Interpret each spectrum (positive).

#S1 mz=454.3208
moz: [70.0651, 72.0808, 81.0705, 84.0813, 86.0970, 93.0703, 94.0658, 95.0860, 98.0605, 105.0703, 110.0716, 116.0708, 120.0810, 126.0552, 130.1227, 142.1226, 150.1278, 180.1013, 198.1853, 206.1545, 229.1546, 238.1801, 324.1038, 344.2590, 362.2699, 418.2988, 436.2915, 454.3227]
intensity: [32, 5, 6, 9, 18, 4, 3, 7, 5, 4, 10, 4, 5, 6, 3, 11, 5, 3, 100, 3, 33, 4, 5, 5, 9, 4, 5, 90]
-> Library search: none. No formula scored well. Small ions: 150.1278 C10H16N+, 142.1226 C8H16NO+, 126.0552 C6H8NO2+, 120.0810 C8H10N+, 110.0716 C5H8N3+, 95.0860 C7H11+, 86.0970 C5H12N+, 84.0813 C5H10N+, 81.0705 C6H9+, 70.0651 C4H8N+. Commonly read as 86.0970 (leucine or isoleucine immonium), 70.0651 (proline immonium), though other structures fit. Observed at 534 s.

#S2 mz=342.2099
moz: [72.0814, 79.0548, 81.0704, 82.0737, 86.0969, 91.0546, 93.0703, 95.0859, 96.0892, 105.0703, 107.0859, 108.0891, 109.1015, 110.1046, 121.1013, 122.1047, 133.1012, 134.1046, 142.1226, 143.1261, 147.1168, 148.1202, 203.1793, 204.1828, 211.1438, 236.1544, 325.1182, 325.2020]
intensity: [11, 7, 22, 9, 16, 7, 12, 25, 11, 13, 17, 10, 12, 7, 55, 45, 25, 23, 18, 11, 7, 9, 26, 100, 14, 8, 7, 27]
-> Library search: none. No formula scored well. Small ions: 147.1168 C11H15+, 142.1226 C8H16NO+, 133.1012 C10H13+, 121.1013 C9H13+, 109.1015 C8H13+, 107.0859 C8H11+, 105.0703 C8H9+, 95.0859 C7H11+, 93.0703 C7H9+, 91.0546 C7H7+, 86.0969 C5H12N+, 81.0704 C6H9+, 79.0548 C6H7+. Commonly read as 86.0969 (leucine or isoleucine immonium), though other structures fit. Observed at 535 s.

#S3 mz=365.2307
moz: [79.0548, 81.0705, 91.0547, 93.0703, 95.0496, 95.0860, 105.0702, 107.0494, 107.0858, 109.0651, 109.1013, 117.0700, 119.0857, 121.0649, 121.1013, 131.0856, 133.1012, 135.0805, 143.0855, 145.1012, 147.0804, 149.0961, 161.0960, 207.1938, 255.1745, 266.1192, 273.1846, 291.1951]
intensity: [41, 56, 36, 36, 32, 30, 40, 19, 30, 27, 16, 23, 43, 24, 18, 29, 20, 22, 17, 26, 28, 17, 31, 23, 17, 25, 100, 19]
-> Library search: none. No formula scored well. Small ions: 161.0960 C11H13O+, 149.0961 C10H13O+, 145.1012 C11H13+, 143.0855 C11H11+, 135.0805 C9H11O+, 133.1012 C10H13+, 131.0856 C10H11+, 121.1013 C9H13+, 121.0649 C8H9O+, 119.0857 C9H11+, 117.0700 C9H9+, 109.1013 C8H13+, 109.0651 C7H9O+, 107.0858 C8H11+, 107.0494 C7H7O+, 105.0702 C8H9+, 95.0860 C7H11+, 95.0496 C6H7O+, 93.0703 C7H9+, 91.0547 C7H7+, 81.0705 C6H9+, 79.0548 C6H7+. Commonly read as 91.0547 (benzyl or tropylium), though other structures fit. Observed at 536 s.

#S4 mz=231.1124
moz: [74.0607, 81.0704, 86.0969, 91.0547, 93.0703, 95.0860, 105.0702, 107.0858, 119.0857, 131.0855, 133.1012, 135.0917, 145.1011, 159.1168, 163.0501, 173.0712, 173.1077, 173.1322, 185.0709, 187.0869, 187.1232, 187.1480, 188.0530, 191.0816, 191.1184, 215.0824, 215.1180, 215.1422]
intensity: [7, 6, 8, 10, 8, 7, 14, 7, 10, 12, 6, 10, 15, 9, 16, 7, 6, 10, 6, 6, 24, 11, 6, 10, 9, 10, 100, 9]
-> Tentative composition C13H15N2O2+. Another ion of the same compound would help confirm this. Observed at 537 s.

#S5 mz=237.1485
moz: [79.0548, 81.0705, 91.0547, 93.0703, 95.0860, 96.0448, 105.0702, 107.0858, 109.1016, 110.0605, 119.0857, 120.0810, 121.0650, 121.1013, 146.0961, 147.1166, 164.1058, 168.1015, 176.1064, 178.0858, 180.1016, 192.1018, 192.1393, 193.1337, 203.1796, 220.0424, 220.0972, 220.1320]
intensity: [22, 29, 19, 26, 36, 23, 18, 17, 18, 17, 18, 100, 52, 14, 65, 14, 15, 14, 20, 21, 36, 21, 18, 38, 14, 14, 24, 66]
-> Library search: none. No formula scored well. Small ions: 147.1166 C11H15+, 121.1013 C9H13+, 121.0650 C8H9O+, 119.0857 C9H11+, 109.1016 C8H13+, 107.0858 C8H11+, 105.0702 C8H9+, 95.0860 C7H11+, 93.0703 C7H9+, 91.0547 C7H7+, 81.0705 C6H9+, 79.0548 C6H7+. Commonly read as 91.0547 (benzyl or tropylium), though other structures fit. Observed at 537 s.

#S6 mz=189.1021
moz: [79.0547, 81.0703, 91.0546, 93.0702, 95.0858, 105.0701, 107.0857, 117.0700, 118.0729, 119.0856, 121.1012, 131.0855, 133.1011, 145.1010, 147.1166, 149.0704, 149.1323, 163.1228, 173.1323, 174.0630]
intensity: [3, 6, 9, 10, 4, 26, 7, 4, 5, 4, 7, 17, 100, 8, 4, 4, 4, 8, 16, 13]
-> Tentative composition C11H13N2O+. Observed at 538 s.
Peak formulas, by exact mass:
m/z 133.1011 C10H13+ loss of CN2O
m/z 131.0855 C10H11+ loss of CH2N2O
m/z 121.1012 C9H13+ loss of C2N2O
m/z 117.0700 C9H9+ loss of C2H4N2O
m/z 107.0857 C8H11+ loss of C3H2N2O
m/z 105.0701 C8H9+ loss of C3H4N2O
m/z 93.0702 C7H9+ loss of C4H4N2O
m/z 91.0546 C7H7+ loss of C4H6N2O
m/z 81.0703 C6H9+ loss of C5H4N2O

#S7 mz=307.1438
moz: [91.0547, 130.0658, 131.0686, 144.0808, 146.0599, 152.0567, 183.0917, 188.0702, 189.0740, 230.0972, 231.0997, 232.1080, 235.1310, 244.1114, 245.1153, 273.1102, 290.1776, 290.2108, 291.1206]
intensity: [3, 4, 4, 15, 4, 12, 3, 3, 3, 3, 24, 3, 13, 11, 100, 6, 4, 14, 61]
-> Tentative composition C19H19N2O2+. This spectrum alone may not be enough to confirm it. Some main peaks are unassigned, so the spectrum may be mixed. Observed at 538 s.

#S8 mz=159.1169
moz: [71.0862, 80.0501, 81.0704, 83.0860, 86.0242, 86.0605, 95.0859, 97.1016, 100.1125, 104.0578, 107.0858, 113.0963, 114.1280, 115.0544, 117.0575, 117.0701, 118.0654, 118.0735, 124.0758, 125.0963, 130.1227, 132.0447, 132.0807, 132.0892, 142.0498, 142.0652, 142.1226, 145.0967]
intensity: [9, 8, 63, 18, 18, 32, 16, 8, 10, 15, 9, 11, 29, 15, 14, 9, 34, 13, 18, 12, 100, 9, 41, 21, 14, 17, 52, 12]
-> Tentative composition C12H15+. May be an in-source fragment. Some main peaks are unassigned, so the spectrum may be mixed. Observed at 539 s.

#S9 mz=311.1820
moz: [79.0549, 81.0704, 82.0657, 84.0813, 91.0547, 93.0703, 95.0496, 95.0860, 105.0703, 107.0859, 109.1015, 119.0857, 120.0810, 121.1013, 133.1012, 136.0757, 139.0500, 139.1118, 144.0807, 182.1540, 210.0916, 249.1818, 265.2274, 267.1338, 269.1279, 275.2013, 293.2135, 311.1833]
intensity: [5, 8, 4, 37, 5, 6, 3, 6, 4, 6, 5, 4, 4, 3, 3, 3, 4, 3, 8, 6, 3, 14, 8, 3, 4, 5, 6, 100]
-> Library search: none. No formula scored well. Small ions: 139.1118 C9H15O+, 133.1012 C10H13+, 121.1013 C9H13+, 119.0857 C9H11+, 109.1015 C8H13+, 107.0859 C8H11+, 105.0703 C8H9+, 95.0860 C7H11+, 95.0496 C6H7O+, 93.0703 C7H9+, 91.0547 C7H7+, 84.0813 C5H10N+, 82.0657 C5H8N+, 81.0704 C6H9+. Commonly read as 84.0813 (lysine or pipecolate immonium), though other structures fit. Observed at 539 s.

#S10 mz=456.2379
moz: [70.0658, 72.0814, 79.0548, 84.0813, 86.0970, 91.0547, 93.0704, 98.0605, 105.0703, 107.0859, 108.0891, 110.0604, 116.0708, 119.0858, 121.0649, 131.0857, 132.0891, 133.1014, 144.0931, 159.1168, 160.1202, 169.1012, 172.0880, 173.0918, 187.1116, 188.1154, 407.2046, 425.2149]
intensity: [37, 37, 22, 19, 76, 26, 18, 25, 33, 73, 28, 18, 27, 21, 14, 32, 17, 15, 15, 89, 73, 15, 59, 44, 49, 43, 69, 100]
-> Composition C26H34NO6+; not identified further. This scan alone may not settle the call. Observed at 540 s.
Peak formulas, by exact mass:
m/z 187.1116 C13H15O+
m/z 172.0880 C12H12O+•
m/z 169.1012 C13H13+
m/z 159.1168 C12H15+
m/z 144.0931 C11H12+•
m/z 133.1014 C10H13+
m/z 131.0857 C10H11+
m/z 121.0649 C8H9O+
m/z 119.0858 C9H11+
m/z 116.0708 C5H10NO2+
m/z 110.0604 C6H8NO+
m/z 107.0859 C8H11+
m/z 105.0703 C8H9+
m/z 98.0605 C5H8NO+
m/z 93.0704 C7H9+
m/z 91.0547 C7H7+
m/z 86.0970 C5H12N+
m/z 84.0813 C5H10N+
m/z 79.0548 C6H7+
m/z 72.0814 C4H10N+
m/z 70.0658 C4H8N+
Structure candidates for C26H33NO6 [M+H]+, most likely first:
COC1C=CC=CC=CCC(O)C(C)C(O)C(C)=CCCC2=CC(=O)C=C(NC(=O)C1)C2=O, p=0.16
not listed, p=0.84

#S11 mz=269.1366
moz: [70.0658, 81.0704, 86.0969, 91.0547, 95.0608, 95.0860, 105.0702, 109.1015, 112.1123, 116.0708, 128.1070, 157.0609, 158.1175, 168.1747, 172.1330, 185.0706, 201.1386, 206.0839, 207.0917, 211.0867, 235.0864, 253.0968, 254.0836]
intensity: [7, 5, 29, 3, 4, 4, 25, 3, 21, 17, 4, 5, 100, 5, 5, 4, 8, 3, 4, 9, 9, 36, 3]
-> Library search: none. No formula scored well. Small ions: 158.1175 C8H16NO2+, 116.0708 C5H10NO2+, 112.1123 C7H14N+, 105.0702 C8H9+, 86.0969 C5H12N+. Commonly read as 86.0969 (leucine or isoleucine immonium), though other structures fit. Observed at 541 s.

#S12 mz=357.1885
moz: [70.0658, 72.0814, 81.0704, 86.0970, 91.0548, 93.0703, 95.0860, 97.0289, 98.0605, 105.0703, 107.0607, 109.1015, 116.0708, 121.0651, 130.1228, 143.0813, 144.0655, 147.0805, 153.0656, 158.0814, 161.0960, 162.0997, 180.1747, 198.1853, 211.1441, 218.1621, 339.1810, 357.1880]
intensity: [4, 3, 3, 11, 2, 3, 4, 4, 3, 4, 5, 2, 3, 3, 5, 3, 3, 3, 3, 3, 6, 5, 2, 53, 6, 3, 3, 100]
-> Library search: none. Formula candidates: C14H25N6O5+, score 0.51. Top candidate: [M+H]+ of C14H24N6O5. Under C14H25N6O5+: peaks explained: 218.1621 C8H20N5O2+, 211.1441 C11H19N2O2+, 158.0814 C7H12NO3+, 153.0656 C7H9N2O2+, 147.0805 C10H11O+, 144.0655 C6H10NO3+, 143.0813 C6H11N2O2+, 130.1228 C7H16NO+, 121.0651 C8H9O+, 116.0708 C5H10NO2+, 109.1015 C8H13+, 107.0607 C6H7N2+, 105.0703 C8H9+, 98.0605 C5H8NO+, 97.0289 C5H5O2+, 95.0860 C7H11+, 93.0703 C7H9+, 91.0548 C7H7+, 86.0970 C5H12N+, 81.0704 C6H9+, 72.0814 C4H10N+, 70.0658 C4H8N+. Observed at 541 s.

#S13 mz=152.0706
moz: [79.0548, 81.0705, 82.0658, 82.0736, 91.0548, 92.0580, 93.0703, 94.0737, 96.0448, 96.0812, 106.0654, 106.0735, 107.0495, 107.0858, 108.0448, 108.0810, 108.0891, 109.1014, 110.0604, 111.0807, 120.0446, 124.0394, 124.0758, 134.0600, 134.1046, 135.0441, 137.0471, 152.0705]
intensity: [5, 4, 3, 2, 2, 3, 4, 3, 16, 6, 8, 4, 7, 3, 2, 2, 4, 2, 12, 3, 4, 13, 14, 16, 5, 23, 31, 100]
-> Tentative composition C8H10NO2+. This spectrum alone may not be enough to confirm it. Observed at 542 s.
Peak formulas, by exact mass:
m/z 152.0705 C8H10NO2+ (precursor)
m/z 137.0471 C7H7NO2+•
m/z 135.0441 C8H7O2+ loss of NH3
m/z 134.0600 C8H8NO+ loss of H2O
m/z 124.0758 C7H10NO+ loss of CO
m/z 124.0394 C6H6NO2+ loss of C2H4
m/z 120.0446 C7H6NO+ loss of CH4O
m/z 110.0604 C6H8NO+ loss of C2H2O
m/z 108.0810 C7H10N+ loss of CO2
m/z 108.0448 C6H6NO+ loss of C2H4O
m/z 107.0495 C7H7O+ loss of CH3NO
m/z 106.0654 C7H8N+ loss of CH2O2
m/z 96.0812 C6H10N+ loss of C2O2
m/z 96.0448 C5H6NO+ loss of C3H4O
m/z 93.0703 C7H9+ loss of CHNO2
m/z 91.0548 C7H7+ loss of CH3NO2
m/z 82.0658 C5H8N+ loss of C3H2O2
m/z 81.0705 C6H9+ loss of C2HNO2
m/z 79.0548 C6H7+ loss of C2H3NO2

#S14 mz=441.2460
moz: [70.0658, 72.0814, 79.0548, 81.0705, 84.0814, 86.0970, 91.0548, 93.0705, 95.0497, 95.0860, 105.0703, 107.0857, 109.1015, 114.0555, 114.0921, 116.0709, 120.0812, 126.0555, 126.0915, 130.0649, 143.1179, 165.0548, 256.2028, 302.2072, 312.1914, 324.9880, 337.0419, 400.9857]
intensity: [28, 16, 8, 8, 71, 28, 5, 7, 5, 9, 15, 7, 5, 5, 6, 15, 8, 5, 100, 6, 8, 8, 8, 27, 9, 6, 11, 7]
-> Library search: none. No formula scored well. Small ions: 143.1179 C7H15N2O+, 130.0649 C9H8N+, 126.0915 C7H12NO+, 120.0812 C8H10N+, 116.0709 C5H10NO2+, 114.0555 C5H8NO2+, 109.1015 C8H13+, 107.0857 C8H11+, 105.0703 C8H9+, 95.0860 C7H11+, 95.0497 C6H7O+, 93.0705 C7H9+, 91.0548 C7H7+, 86.0970 C5H12N+, 84.0814 C5H10N+, 79.0548 C6H7+. Commonly read as 86.0970 (leucine or isoleucine immonium), 84.0814 (lysine or pipecolate immonium), though other structures fit. Observed at 542 s.

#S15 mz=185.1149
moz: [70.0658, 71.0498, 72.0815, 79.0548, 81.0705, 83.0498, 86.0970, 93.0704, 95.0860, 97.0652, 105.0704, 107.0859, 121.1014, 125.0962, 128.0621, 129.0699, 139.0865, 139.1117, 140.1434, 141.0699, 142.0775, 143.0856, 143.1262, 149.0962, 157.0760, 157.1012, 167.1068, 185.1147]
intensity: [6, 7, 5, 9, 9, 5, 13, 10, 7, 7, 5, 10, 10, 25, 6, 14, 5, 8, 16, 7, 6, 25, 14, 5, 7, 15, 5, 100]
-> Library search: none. No formula scored well. Small ions: 139.0865 C7H11N2O+. Observed at 543 s.

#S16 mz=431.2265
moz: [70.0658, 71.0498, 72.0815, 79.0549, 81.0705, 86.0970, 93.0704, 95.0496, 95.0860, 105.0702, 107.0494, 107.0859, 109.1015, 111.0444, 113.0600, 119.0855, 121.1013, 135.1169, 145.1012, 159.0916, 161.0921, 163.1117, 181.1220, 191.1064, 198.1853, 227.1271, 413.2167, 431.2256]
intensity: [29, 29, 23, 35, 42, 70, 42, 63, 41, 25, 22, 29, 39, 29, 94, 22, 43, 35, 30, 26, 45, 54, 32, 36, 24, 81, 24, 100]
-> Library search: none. No formula scored well. Losses from the precursor: H2O to 413.2167. Small ions: 163.1117 C11H15O+, 161.0921 C6H13N2O3+, 159.0916 C10H11N2+, 145.1012 C11H13+, 135.1169 C10H15+, 121.1013 C9H13+, 119.0855 C9H11+, 113.0600 C6H9O2+, 111.0444 C6H7O2+, 109.1015 C8H13+, 107.0859 C8H11+, 107.0494 C7H7O+, 105.0702 C8H9+, 95.0860 C7H11+, 95.0496 C6H7O+, 93.0704 C7H9+, 86.0970 C5H12N+, 81.0705 C6H9+. Commonly read as 159.0916 (tryptophan immonium), 86.0970 (leucine or isoleucine immonium), though other structures fit. Observed at 544 s.

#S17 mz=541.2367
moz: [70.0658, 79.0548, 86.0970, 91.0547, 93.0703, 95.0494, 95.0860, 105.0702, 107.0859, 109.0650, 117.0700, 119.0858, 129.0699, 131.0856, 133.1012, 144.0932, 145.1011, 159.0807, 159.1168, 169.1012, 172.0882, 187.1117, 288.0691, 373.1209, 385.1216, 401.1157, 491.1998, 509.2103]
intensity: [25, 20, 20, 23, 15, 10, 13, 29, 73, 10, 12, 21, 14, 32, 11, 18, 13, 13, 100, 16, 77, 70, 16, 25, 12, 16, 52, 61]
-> Tentative composition C29H37N2O6S+. Observed at 545 s.
Peak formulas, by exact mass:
m/z 509.2103 C28H33N2O5S+ loss of CH4O
m/z 491.1998 C28H31N2O4S+ loss of CH6O2
m/z 385.1216 C20H21N2O4S+ loss of C9H16O2
m/z 288.0691 C15H14NO3S+
m/z 187.1117 C13H15O+
m/z 172.0882 C12H12O+•
m/z 169.1012 C13H13+
m/z 159.1168 C12H15+
m/z 159.0807 C11H11O+
m/z 145.1011 C11H13+
m/z 144.0932 C11H12+•
m/z 133.1012 C10H13+
m/z 131.0856 C10H11+
m/z 129.0699 C10H9+
m/z 119.0858 C9H11+
m/z 117.0700 C9H9+
m/z 109.0650 C7H9O+
m/z 107.0859 C8H11+
m/z 105.0702 C8H9+
m/z 95.0860 C7H11+
m/z 95.0494 C6H7O+
m/z 93.0703 C7H9+
m/z 91.0547 C7H7+
m/z 86.0970 C5H12N+
m/z 79.0548 C6H7+
m/z 70.0658 C4H8N+

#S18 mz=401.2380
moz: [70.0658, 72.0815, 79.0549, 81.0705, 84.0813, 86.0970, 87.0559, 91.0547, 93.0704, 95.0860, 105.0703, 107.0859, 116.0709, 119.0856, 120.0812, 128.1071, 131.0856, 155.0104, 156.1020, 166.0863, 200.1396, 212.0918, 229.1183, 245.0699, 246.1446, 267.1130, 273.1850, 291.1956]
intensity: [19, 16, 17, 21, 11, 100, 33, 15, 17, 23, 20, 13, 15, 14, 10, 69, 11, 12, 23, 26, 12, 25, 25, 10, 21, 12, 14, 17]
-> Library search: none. No formula scored well. Small ions: 156.1020 C8H14NO2+, 131.0856 C10H11+, 128.1071 C7H14NO+, 120.0812 C8H10N+, 119.0856 C9H11+, 116.0709 C5H10NO2+, 107.0859 C8H11+, 105.0703 C8H9+, 95.0860 C7H11+, 93.0704 C7H9+, 91.0547 C7H7+, 87.0559 C3H7N2O+, 86.0970 C5H12N+, 84.0813 C5H10N+, 81.0705 C6H9+. Commonly read as 86.0970 (leucine or isoleucine immonium), though other structures fit. Observed at 546 s.

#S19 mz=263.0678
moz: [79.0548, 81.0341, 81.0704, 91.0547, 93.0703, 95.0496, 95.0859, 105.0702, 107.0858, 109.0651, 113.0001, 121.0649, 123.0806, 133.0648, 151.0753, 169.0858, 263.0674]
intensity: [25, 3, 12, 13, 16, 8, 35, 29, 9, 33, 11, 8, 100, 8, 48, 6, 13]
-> Tentative composition C10H16O6P+. Observed at 546 s.
Peak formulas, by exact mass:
m/z 263.0674 C10H16O6P+ (precursor)
m/z 169.0858 C9H13O3+ loss of CH3O3P
m/z 151.0753 C9H11O2+ loss of CH5O4P
m/z 133.0648 C9H9O+ loss of CH7O5P
m/z 123.0806 C8H11O+ loss of C2H5O5P
m/z 121.0649 C8H9O+ loss of C2H7O5P
m/z 113.0001 CH6O4P+ loss of C9H10O2
m/z 109.0651 C7H9O+ loss of C3H7O5P
m/z 107.0858 C8H11+ loss of C2H5O6P
m/z 105.0702 C8H9+ loss of C2H7O6P
m/z 95.0859 C7H11+ loss of C3H5O6P
m/z 95.0496 C6H7O+ loss of C4H9O5P
m/z 93.0703 C7H9+ loss of C3H7O6P
m/z 91.0547 C7H7+ loss of C3H9O6P
m/z 81.0704 C6H9+ loss of C4H7O6P
m/z 79.0548 C6H7+ loss of C4H9O6P
Structure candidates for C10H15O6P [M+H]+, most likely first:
COP1(=O)OCC2COC(=O)C2=C(C(C)C)O1, p=0.13
CCCC1=C2C(=O)OCC2COP(=O)(OC)O1, p=0.03
not listed, p=0.84

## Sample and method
Instrument: Q Exactive
Sample: run type: medium control; medium: modified maltose-yeast extract-malt extract agar
Data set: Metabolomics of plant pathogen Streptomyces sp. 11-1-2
